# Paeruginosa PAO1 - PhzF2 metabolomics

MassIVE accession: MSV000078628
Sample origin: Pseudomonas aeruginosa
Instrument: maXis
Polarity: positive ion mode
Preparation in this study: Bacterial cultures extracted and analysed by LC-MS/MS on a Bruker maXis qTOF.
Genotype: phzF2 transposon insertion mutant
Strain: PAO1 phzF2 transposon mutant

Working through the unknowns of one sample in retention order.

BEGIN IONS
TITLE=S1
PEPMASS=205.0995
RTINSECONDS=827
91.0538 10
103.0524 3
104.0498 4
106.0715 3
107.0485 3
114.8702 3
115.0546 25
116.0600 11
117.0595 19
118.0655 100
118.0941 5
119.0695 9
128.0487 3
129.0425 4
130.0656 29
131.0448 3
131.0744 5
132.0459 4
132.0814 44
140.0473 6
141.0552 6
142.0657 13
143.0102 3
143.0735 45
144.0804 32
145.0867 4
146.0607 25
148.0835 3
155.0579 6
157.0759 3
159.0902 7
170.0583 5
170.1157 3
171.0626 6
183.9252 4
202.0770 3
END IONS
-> Tentatively Tryptophan, NC(Cc1c[nH]c2ccccc12)C(=O)O (C11H12N2O2, [M+H]+).
Fragment ions: 91.0538 C7H7+; 115.0546 C9H7+; 118.0655 C8H8N+; 130.0656 C9H8N+; 132.0814 C9H10N+; 142.0657 C10H8N+; 144.0804 C10H10N+; 146.0607 C9H8NO+
Possible structures for C11H12N2O2 [M+H]+ (probability): Tryptophan, NC(Cc1c[nH]c2ccccc12)C(=O)O (0.70); something else (0.30)

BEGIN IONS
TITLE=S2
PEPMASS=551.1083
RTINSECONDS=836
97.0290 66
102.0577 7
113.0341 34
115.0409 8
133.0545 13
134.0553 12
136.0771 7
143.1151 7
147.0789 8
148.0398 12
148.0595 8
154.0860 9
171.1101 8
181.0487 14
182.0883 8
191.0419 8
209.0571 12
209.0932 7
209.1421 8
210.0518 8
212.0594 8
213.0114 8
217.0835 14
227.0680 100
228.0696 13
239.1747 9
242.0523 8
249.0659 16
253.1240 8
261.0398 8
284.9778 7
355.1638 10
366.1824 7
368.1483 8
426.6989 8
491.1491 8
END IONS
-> Ion formula probably C18H24N4O14P+.
Fragment ions: 97.0290 C5H5O2+; 113.0341 C4H5N2O2+; 134.0553 C3H8N3O3+; 136.0771 C8H10NO+; 148.0398 C8H6NO2+; 148.0595 C5H10NO4+; 154.0860 C8H12NO2+; 355.1638 C15H23N4O6+; 368.1483 C16H22N3O7+
Possible structures for C18H23N4O14P [M+H]+ (probability): Uridylyl-(3',5')-uridine, O=c1ccn(C2OC(COP(=O)(O)OC3C(CO)OC(n4ccc(=O)[nH]c4=O)C3O)C(O)C2O)c(=O)[nH]1 (0.40); O=c1ccn(C2OC(COP(=O)(O)OC3C(O)C(CO)OC3n3ccc(=O)[nH]c3=O)C(O)C2O)c(=O)[nH]1 (0.07); O=c1ccn(C2OC(COP(=O)(O)OCC3OC(n4ccc(=O)[nH]c4=O)C(O)C3O)C(O)C2O)c(=O)[nH]1 (0.04); something else (0.49)

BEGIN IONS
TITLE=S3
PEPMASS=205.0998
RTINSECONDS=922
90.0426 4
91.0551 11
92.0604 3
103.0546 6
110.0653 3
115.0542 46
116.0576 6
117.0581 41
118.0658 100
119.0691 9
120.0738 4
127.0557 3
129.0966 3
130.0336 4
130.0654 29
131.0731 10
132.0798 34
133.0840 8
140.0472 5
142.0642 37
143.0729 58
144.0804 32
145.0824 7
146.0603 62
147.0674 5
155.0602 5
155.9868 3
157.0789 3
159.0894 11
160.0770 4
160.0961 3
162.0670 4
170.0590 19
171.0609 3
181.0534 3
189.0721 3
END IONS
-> Likely Tryptophan, NC(Cc1c[nH]c2ccccc12)C(=O)O (C11H12N2O2, [M+H]+).
Fragment ions: 91.0551 C7H7+; 103.0546 C8H7+; 115.0542 C9H7+; 118.0658 C8H8N+; 130.0654 C9H8N+ indolylmethyl (quinolinium); 132.0798 C9H10N+; 142.0642 C10H8N+; 144.0804 C10H10N+; 146.0603 C9H8NO+; 155.0602 C10H7N2+; 160.0770 C10H10NO+; 170.0590 C11H8NO+
Possible structures for C11H12N2O2 [M+H]+ (probability): Tryptophan, NC(Cc1c[nH]c2ccccc12)C(=O)O (0.71); something else (0.29)

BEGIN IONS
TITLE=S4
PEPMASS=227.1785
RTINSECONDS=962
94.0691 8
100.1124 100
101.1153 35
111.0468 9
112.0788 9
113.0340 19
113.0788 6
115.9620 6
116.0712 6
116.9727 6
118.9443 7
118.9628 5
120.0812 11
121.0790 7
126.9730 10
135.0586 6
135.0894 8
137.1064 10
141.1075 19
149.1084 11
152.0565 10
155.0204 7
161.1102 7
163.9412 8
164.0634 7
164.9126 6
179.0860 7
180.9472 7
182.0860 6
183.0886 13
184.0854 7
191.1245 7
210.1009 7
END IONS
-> No formula scored well. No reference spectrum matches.

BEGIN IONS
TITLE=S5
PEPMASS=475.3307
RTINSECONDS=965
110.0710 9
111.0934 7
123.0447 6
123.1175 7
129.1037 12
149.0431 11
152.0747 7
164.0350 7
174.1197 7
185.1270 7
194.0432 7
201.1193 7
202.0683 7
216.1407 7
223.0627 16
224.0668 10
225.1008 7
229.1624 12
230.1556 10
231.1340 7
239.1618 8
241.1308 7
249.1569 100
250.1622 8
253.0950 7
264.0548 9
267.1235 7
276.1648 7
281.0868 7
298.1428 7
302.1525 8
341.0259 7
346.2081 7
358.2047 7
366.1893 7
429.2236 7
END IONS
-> Small ions: 129.1037 C6H13N2O+, 123.1175 C9H15+. No formula scored well. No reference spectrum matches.

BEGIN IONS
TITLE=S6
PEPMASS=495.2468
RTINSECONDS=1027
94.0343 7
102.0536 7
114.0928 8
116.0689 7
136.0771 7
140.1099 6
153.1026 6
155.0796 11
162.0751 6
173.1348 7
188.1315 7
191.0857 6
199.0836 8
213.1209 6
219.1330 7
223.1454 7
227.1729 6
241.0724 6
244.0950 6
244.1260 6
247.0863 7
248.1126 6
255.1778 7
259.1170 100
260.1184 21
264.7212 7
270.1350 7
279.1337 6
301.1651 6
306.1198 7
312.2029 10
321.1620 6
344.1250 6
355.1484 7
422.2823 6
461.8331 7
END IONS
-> Small ions: 114.0928 C6H12NO+, 102.0536 C4H8NO2+. No formula scored well. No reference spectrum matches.

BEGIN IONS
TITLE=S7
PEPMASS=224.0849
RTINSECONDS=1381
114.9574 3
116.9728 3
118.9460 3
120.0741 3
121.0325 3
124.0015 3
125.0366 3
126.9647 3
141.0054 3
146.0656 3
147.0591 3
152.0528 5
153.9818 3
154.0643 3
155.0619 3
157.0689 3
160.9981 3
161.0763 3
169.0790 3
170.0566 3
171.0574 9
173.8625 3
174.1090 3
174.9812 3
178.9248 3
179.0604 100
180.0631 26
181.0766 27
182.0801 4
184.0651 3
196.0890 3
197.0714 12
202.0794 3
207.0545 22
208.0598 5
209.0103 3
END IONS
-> Likely formula C13H9N3O ([M+H]+, ion C13H10N3O+). This scan alone may not settle the call.
Fragment ions: 179.0604 C12H7N2+; 181.0766 C12H9N2+; 197.0714 C12H9N2O+; 207.0545 C13H7N2O+
Possible structures for C13H9N3O [M+H]+ (probability): phenazine-1-carboxamide, NC(=O)c1cccc2nc3ccccc3nc12 (0.36); something else (0.64)

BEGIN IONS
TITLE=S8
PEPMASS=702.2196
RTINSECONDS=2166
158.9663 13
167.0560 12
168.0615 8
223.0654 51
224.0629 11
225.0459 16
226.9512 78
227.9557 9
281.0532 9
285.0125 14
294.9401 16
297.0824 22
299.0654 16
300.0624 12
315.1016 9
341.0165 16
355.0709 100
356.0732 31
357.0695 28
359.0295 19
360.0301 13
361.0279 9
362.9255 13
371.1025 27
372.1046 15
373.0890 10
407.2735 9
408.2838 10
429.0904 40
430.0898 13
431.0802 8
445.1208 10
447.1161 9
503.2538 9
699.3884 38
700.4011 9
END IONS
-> Reads as siloxane background ion.

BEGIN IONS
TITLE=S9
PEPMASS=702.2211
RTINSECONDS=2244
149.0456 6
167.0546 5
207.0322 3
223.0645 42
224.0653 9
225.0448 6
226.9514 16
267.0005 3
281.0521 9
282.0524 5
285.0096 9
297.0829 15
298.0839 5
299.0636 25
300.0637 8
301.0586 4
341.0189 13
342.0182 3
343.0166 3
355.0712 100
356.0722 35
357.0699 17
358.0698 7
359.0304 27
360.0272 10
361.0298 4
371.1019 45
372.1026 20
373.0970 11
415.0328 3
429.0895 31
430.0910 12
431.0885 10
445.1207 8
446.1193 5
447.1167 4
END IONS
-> Reads as siloxane background ion.

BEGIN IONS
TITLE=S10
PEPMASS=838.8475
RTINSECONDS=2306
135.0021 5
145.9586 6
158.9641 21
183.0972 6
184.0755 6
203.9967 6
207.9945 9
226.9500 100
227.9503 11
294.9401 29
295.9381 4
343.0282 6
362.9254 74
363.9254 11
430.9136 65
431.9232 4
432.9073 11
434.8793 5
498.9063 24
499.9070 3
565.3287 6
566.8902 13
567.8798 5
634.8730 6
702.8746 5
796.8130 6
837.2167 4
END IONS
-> Reads as salt cluster ion (C12H8O20F6Na11+).

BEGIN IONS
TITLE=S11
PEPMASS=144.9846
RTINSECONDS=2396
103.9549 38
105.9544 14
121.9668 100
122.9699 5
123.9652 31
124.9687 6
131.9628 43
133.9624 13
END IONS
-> Reads as inorganic or metal-containing ion.

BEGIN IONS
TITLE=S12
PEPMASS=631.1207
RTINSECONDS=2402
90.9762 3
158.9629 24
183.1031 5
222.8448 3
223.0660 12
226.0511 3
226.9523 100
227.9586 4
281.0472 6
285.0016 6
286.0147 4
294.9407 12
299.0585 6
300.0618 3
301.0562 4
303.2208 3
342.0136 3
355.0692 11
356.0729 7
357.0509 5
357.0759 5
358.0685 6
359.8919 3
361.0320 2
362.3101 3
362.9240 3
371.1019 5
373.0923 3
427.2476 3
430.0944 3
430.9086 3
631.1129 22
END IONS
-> Reads as inorganic or metal-containing ion.

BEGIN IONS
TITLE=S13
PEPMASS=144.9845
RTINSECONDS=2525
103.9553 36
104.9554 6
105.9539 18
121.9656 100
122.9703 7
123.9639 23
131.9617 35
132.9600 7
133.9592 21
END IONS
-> Reads as inorganic or metal-containing ion.

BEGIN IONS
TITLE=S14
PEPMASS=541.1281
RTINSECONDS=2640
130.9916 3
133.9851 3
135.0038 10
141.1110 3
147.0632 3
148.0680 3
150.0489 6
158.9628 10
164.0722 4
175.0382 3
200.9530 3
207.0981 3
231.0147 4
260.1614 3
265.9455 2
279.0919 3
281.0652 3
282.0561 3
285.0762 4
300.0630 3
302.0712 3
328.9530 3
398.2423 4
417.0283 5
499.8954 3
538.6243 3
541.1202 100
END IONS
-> Candidate ion formulas, none certain: C21H25N4O11S+, score 0.12. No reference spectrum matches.
